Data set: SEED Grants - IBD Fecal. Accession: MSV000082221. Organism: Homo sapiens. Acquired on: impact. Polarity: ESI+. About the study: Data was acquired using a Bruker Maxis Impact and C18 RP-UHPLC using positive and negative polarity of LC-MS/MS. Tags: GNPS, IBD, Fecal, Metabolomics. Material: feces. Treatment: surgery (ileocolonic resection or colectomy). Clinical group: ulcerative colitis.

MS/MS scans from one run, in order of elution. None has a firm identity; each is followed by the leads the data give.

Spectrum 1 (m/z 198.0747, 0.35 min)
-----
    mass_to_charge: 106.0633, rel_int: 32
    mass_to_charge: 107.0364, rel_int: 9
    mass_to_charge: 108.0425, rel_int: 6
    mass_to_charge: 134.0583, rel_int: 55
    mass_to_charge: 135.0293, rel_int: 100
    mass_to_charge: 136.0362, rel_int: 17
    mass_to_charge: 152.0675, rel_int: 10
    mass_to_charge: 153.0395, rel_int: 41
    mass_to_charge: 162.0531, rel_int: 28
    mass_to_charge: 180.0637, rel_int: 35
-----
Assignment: Tentatively 2-hydroxy-5-(2-hydroxyethylamino)benzoic acid, O=C(O)c1cc(NCCO)ccc1O (C9H11NO4, [M+H]+). Likely class: Benzene and substituted derivatives.
Possible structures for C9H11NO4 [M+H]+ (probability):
  2-hydroxy-5-(2-hydroxyethylamino)benzoic acid, O=C(O)c1cc(NCCO)ccc1O: 0.67
  not listed: 0.33
Peak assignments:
  m/z 106.0633 C7H8N+ (C2H4O4 lost)
  m/z 108.0425 C6H6NO+ (C3H6O3 lost)
  m/z 134.0583 C8H8NO+ (CH2O2 + H2O lost)
  m/z 162.0531 C9H8NO2+ (2 H2O lost)
  m/z 180.0637 C9H10NO3+ (H2O lost)

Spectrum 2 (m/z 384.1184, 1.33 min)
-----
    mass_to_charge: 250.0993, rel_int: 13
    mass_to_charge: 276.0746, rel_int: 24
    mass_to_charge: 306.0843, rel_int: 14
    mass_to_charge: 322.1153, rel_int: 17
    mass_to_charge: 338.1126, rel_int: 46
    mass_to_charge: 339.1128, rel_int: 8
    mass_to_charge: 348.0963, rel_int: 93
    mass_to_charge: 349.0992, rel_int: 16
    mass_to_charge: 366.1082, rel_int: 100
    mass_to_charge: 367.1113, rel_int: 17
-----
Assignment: Ion C19H18N3O6+, likely [M+H]+ of C19H17N3O6; structure open.
Peak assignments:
  m/z 276.0746 C16H10N3O2+
  m/z 306.0843 C17H12N3O3+ (C2H6O3 lost)
  m/z 322.1153 C18H16N3O3+ (CH2O3 lost)
  m/z 338.1126 C18H16N3O4+ (CH2O2 lost)
  m/z 348.0963 C19H14N3O4+ (2 H2O lost)

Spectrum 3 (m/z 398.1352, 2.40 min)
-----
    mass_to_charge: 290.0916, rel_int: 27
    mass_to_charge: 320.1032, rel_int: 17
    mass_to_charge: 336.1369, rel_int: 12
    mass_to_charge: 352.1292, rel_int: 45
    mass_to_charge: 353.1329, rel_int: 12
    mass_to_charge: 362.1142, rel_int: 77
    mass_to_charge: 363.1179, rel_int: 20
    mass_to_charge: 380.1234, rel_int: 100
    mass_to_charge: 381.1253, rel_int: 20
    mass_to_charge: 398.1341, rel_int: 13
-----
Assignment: Candidate ion formulas, none certain: C18H25NO7P+ 0.79. The first would be C18H24NO7P as [M+H]+. Assuming C18H25NO7P+: peaks explained: 380.1234 C18H23NO6P+, 362.1142 C18H21NO5P+, 352.1292 C17H23NO5P+, 320.1032 C16H19NO4P+, 290.0916 C15H17NO3P+.

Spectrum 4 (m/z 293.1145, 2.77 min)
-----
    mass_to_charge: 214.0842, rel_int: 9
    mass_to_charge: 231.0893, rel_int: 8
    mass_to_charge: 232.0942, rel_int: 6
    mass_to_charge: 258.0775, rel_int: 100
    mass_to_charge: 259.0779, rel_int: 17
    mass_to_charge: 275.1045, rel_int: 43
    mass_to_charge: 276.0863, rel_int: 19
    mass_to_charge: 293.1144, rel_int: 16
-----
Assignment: Candidate ion formulas, none certain: C14H18ClN4O+ 0.15. Precursor loses NH3 to 276.0863.

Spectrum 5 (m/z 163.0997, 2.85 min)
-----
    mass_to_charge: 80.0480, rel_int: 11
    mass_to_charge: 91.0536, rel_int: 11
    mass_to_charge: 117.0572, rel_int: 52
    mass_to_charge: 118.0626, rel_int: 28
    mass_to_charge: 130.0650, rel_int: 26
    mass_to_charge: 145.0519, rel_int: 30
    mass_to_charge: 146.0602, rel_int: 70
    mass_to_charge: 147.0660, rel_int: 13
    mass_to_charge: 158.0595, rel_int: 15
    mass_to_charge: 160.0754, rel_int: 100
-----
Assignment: Precursor loses C2H6O to 117.0572. Low-mass fragments fit 91.0536 C7H7+.

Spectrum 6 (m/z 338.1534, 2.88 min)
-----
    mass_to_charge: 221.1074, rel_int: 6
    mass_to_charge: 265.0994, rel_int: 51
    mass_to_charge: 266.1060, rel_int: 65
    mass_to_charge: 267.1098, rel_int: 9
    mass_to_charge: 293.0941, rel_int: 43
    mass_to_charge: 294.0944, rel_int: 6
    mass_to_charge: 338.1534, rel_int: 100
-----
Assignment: Candidate ion formulas, none certain: C16H24N3O3S+ 0.39. Precursor loses C2H7N to 293.0941.

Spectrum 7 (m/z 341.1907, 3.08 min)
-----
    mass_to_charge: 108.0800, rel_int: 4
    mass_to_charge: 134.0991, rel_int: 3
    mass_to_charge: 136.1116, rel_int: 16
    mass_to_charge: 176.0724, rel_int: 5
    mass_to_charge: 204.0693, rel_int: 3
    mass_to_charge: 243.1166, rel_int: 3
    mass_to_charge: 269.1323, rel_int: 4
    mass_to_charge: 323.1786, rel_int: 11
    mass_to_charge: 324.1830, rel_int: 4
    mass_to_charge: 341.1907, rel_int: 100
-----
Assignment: Candidate ion formulas, none certain: C13H29N2O8+ 0.30. Precursor loses H2O to 323.1786. Low-mass fragments fit 136.1116 C9H14N+, 108.0800 C7H10N+.

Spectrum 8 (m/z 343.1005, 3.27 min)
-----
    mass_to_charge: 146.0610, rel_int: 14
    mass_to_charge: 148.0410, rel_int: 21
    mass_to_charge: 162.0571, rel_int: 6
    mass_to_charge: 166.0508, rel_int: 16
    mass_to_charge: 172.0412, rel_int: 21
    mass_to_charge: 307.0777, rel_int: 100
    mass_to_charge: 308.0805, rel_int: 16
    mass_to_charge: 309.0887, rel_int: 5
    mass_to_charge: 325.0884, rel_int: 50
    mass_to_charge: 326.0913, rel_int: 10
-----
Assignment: Reads as calcium adduct ion (CaC13H23N2O4S+).

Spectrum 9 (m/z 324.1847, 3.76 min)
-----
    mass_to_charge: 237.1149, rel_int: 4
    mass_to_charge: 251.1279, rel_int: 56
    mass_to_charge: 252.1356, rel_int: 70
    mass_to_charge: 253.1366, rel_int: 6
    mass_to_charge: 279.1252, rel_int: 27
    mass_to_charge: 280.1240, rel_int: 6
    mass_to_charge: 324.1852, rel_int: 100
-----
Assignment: Candidate ion formulas, none certain: C14H30NO5S+ 0.36. Precursor loses C2H7N to 279.1252.

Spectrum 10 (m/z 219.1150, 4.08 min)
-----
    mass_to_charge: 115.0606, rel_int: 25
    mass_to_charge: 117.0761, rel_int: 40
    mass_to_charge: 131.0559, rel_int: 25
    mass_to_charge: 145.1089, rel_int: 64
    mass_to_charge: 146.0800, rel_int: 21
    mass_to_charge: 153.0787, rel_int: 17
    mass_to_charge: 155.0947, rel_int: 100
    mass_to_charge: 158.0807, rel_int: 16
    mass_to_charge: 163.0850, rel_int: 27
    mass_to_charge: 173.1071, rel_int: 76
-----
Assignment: Precursor loses CH2O2 to 173.1071.

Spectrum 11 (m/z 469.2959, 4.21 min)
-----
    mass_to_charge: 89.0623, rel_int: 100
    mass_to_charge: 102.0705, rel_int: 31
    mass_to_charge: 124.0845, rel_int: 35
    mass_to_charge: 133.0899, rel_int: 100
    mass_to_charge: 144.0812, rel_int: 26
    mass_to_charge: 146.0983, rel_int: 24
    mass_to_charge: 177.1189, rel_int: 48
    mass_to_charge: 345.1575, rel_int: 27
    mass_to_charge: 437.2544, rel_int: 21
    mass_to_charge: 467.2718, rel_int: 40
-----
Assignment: Tentative composition C29H41O5+. This ion alone may not settle the call. Much of the strong signal is not assigned to this ion.

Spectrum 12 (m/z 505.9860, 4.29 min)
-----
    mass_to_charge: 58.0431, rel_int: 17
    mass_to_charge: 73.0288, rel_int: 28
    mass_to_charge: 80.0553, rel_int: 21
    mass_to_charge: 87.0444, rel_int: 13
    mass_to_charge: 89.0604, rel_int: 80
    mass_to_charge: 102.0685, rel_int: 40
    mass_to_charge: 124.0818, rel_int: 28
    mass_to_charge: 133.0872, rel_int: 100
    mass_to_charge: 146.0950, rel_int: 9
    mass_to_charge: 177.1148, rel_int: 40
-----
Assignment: Low-mass fragments fit 146.0950 C10H12N+, 87.0444 C4H7O2+, 73.0288 C3H5O2+.

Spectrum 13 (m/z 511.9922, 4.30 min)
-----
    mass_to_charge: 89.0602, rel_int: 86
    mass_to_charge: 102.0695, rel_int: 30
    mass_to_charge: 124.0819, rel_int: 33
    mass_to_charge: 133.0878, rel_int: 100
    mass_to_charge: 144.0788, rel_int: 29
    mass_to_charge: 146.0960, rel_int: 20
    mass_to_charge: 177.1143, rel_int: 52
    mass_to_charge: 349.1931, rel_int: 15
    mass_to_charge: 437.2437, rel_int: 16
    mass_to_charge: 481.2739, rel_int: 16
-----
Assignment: Low-mass fragments fit 146.0960 C10H12N+, 89.0602 C4H9O2+.

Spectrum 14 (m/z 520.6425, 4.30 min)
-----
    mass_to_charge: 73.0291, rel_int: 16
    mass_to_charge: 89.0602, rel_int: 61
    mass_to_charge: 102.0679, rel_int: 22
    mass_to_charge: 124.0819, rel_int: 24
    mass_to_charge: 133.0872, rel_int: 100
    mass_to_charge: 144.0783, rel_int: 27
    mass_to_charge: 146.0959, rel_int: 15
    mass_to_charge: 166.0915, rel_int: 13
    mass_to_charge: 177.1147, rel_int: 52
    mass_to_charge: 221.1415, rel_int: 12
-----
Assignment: Low-mass fragments fit 146.0959 C10H12N+.

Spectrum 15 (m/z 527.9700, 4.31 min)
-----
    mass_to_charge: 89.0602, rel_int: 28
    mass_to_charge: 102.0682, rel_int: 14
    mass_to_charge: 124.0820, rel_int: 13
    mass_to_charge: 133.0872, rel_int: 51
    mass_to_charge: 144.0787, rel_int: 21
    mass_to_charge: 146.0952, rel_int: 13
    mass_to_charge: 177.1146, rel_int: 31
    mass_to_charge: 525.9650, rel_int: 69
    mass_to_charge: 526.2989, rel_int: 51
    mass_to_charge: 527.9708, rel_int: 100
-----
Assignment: Low-mass fragments fit 146.0952 C10H12N+, 89.0602 C4H9O2+.

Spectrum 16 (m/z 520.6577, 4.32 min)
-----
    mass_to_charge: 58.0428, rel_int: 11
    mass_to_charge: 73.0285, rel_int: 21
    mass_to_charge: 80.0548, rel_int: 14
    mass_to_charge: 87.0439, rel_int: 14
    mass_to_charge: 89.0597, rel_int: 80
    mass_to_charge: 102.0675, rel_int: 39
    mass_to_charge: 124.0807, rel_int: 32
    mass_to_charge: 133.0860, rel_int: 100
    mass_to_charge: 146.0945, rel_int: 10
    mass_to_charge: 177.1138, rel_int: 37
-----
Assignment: Low-mass fragments fit 89.0597 C4H9O2+, 87.0439 C4H7O2+, 73.0285 C3H5O2+.

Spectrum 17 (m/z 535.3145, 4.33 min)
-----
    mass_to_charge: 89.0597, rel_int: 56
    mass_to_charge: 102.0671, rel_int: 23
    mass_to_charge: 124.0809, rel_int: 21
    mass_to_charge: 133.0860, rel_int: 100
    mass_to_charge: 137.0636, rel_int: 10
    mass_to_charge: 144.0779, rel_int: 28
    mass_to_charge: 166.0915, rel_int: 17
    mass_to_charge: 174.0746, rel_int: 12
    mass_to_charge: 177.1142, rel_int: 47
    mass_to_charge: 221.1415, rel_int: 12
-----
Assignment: Low-mass fragments fit 89.0597 C4H9O2+.

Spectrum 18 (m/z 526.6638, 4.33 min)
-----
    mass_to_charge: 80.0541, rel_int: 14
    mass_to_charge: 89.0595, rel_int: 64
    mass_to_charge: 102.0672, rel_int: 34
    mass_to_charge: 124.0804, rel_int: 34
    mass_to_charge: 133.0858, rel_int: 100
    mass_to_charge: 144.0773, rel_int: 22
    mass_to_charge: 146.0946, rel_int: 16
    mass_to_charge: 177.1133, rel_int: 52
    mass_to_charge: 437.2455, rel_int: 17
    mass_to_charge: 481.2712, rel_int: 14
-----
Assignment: Low-mass fragments fit 89.0595 C4H9O2+.

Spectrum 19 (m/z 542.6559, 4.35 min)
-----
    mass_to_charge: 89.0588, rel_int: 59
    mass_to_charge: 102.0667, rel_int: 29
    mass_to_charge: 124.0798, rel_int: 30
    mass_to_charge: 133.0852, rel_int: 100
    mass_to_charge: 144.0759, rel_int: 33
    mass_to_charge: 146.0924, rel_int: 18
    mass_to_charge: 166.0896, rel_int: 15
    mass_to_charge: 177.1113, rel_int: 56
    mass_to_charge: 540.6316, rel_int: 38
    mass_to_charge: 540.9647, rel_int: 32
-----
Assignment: Low-mass fragments fit 89.0588 C4H9O2+.

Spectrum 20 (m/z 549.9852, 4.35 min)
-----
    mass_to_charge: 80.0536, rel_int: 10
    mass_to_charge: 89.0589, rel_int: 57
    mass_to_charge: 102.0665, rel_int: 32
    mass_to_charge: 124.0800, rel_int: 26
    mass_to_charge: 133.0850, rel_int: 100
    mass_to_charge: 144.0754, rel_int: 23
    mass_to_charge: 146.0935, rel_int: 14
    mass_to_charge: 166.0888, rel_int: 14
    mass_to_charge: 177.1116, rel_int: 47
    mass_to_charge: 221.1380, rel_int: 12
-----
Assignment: Low-mass fragments fit 89.0589 C4H9O2+.

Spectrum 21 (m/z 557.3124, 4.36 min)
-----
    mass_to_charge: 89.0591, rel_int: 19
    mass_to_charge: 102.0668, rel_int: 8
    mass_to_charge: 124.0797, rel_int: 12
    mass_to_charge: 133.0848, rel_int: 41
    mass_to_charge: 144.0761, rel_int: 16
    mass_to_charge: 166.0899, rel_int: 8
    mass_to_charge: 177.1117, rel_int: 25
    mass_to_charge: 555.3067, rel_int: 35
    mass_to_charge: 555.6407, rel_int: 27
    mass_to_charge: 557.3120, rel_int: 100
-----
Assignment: Low-mass fragments fit 89.0591 C4H9O2+.

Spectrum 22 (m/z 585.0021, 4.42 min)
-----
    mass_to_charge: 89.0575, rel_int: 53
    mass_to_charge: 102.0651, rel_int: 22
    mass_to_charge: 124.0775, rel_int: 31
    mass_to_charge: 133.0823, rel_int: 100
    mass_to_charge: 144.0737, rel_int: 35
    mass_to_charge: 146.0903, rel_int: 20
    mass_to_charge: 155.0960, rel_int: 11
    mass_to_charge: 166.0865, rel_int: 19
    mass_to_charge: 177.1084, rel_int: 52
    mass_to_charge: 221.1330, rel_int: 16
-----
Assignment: Low-mass fragments fit 89.0575 C4H9O2+.

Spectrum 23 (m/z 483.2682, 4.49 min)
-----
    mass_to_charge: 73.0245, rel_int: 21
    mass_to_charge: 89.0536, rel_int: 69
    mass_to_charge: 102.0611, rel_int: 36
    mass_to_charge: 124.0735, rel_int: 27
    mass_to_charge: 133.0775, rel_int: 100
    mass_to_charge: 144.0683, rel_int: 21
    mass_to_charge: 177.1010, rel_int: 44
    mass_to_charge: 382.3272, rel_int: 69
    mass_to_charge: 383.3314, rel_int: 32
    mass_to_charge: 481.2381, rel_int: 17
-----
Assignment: Tentative composition C27H40NaO6+. This ion alone may not settle the call. Much of the strong signal is not assigned to this ion.

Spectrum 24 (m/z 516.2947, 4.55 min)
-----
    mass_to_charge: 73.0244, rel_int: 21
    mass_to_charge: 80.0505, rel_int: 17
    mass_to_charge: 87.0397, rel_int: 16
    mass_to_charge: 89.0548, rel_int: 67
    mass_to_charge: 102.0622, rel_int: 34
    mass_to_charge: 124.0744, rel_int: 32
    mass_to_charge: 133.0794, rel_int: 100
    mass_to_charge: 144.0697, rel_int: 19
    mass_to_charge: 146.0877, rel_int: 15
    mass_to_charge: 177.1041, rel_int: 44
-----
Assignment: Tentative composition C26H46NO7S+. A better scan would help confirm this. Much of the strong signal is not assigned to this ion.

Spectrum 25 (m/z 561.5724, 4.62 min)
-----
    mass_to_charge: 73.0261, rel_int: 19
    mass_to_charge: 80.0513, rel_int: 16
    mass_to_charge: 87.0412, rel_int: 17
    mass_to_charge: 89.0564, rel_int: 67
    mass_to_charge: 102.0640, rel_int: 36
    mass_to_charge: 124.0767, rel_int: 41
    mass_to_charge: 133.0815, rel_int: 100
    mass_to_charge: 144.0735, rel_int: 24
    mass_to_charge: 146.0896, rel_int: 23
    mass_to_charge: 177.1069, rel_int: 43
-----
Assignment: Low-mass fragments fit 146.0896 C5H12N3O2+, 102.0640 C3H8N3O+.

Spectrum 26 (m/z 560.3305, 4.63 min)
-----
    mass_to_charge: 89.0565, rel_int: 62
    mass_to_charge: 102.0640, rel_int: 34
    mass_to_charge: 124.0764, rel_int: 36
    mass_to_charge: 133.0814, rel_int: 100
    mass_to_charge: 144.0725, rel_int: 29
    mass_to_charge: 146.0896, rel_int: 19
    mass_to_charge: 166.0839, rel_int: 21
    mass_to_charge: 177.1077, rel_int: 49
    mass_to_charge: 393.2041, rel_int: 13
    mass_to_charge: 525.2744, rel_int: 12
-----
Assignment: Low-mass fragments fit 146.0896 C5H12N3O2+, 102.0640 C3H8N3O+.

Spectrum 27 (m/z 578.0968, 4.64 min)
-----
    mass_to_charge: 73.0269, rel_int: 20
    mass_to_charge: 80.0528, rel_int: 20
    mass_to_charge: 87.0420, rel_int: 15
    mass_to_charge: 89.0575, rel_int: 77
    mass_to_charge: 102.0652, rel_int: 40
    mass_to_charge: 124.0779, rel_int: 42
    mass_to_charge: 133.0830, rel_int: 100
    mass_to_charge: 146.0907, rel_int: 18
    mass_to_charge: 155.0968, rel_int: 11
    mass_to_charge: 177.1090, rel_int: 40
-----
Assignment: Low-mass fragments fit 89.0575 C4H9O2+, 87.0420 C4H7O2+, 73.0269 C3H5O2+.

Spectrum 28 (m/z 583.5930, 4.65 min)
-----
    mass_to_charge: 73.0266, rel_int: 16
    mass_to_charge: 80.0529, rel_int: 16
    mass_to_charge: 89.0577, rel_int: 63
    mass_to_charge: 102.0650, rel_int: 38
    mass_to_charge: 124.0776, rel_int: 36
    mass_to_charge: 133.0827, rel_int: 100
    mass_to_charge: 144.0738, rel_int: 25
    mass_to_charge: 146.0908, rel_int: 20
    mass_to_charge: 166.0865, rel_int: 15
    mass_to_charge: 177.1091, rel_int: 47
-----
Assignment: Low-mass fragments fit 89.0577 C4H9O2+, 73.0266 C3H5O2+.

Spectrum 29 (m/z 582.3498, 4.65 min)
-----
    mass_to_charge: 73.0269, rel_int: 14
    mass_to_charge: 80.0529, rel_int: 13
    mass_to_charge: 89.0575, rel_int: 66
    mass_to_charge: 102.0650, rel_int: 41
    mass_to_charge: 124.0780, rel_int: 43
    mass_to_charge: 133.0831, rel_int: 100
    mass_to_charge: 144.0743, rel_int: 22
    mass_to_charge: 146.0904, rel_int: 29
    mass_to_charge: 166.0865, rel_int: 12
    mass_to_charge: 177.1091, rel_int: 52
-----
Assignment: Low-mass fragments fit 144.0743 C5H10N3O2+, 89.0575 C4H9O2+, 73.0269 C3H5O2+.

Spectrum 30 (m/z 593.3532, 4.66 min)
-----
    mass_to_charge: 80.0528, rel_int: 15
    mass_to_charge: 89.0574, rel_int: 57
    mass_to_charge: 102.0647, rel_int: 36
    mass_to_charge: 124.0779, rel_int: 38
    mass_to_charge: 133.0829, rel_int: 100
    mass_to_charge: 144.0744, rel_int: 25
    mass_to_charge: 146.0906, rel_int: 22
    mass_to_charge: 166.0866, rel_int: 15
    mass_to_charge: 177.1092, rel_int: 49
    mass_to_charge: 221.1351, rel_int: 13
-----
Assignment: Low-mass fragments fit 144.0744 C5H10N3O2+.

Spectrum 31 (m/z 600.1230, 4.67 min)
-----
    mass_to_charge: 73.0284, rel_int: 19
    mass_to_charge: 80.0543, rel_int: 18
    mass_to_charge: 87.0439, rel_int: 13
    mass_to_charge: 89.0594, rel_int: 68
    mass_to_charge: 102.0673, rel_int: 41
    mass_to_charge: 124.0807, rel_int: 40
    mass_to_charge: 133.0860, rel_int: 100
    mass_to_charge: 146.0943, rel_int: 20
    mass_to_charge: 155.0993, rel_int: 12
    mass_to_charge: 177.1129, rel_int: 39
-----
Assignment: Low-mass fragments fit 89.0594 C4H9O2+, 87.0439 C4H7O2+, 73.0284 C3H5O2+.

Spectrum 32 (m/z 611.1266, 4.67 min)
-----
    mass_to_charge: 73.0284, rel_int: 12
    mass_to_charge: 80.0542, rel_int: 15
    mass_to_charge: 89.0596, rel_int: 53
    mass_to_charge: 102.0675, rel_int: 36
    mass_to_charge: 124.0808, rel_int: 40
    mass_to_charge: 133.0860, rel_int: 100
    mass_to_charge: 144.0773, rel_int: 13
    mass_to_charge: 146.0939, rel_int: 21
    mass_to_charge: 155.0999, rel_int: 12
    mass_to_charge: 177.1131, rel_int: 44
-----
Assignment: Low-mass fragments fit 89.0596 C4H9O2+, 73.0284 C3H5O2+.

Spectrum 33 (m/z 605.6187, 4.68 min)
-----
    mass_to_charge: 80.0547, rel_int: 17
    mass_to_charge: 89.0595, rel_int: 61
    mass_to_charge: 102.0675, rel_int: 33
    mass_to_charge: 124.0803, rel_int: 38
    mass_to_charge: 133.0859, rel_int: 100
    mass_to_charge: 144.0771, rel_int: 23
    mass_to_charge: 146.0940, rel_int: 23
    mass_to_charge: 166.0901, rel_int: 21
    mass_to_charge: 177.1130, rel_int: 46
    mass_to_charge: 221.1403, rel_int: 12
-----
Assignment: Low-mass fragments fit 89.0595 C4H9O2+.

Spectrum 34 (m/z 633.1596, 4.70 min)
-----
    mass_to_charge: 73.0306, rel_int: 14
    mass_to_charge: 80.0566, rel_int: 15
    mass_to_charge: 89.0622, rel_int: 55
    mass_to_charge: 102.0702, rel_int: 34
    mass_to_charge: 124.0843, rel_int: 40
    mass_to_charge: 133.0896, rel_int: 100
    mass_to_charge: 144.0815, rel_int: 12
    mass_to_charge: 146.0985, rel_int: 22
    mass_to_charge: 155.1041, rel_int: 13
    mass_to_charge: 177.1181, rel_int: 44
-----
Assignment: Candidate ion formulas, none certain: C29H28F3N4O7S+ 0.09.
